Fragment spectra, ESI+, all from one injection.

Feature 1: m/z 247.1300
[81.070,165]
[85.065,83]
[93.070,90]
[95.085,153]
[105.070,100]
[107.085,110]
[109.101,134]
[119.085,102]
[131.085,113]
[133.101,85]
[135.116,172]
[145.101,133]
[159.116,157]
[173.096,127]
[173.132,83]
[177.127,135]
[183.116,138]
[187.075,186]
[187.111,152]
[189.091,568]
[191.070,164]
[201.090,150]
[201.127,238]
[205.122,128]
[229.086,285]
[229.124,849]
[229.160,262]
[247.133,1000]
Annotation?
Low-mass fragments fit 135.116 C10H15+, 95.085 C7H11+, 81.070 C6H9+. No formula scored well. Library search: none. Observed at 6.2 min.

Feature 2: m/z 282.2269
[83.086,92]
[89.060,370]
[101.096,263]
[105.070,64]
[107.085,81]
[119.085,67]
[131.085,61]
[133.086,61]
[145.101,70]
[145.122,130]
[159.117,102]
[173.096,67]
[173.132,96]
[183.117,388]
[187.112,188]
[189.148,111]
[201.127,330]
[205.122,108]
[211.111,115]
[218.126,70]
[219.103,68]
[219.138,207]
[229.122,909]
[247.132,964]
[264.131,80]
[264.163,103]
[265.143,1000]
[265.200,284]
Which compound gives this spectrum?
Mass differences fit NH3 to 265.200. Composition C13H32NO5+; not identified further. This scan alone may not settle the call. Some main peaks are unassigned, so the spectrum may be mixed. Observed at 6.3 min.

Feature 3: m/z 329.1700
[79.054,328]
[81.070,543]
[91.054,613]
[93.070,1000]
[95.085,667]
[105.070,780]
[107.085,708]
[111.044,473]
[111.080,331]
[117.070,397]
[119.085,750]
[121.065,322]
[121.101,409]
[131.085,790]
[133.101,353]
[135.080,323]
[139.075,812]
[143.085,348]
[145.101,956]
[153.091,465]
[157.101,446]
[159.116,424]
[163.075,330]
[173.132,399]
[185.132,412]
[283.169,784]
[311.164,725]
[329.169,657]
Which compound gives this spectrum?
Low-mass fragments fit 131.085 C10H11+, 105.070 C8H9+, 93.070 C7H9+. Formula candidates: C15H25N2O6+ (89% of fragment height). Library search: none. Observed at 6.4 min.
